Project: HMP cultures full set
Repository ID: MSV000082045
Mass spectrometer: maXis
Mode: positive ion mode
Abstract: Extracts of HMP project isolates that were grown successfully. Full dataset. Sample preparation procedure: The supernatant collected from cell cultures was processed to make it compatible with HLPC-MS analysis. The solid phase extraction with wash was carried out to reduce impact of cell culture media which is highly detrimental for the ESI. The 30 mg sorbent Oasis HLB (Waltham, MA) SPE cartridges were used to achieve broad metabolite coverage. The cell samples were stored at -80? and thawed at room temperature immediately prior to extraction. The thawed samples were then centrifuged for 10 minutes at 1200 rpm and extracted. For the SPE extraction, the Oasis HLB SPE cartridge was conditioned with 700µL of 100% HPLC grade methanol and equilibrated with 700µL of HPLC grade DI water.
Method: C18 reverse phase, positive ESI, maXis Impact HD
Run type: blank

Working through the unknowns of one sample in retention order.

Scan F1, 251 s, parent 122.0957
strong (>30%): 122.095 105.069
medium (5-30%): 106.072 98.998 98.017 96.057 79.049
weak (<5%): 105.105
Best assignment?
The ion is C8H12N+. Class: Benzene and substituted derivatives. A better scan would help confirm this. Confidence 0.92.
Assigned peaks: 122.095 C8H12N+ (precursor); 105.069 C8H9+

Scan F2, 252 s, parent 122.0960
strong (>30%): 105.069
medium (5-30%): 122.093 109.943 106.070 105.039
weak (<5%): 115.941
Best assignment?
Best ion formula, uncertain: C8H12N+. Confidence 0.89.
Assigned peaks: 105.069 C8H9+

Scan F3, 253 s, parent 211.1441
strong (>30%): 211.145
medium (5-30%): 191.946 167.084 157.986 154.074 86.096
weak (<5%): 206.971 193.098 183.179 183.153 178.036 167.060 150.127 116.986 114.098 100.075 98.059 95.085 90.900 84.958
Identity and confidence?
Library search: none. No confident formula. Low-mass fragments fit 150.127 C10H16N+, 100.075 C5H10NO+, 98.059 C5H8NO+, 95.085 C7H11+, 86.096 C5H12N+.
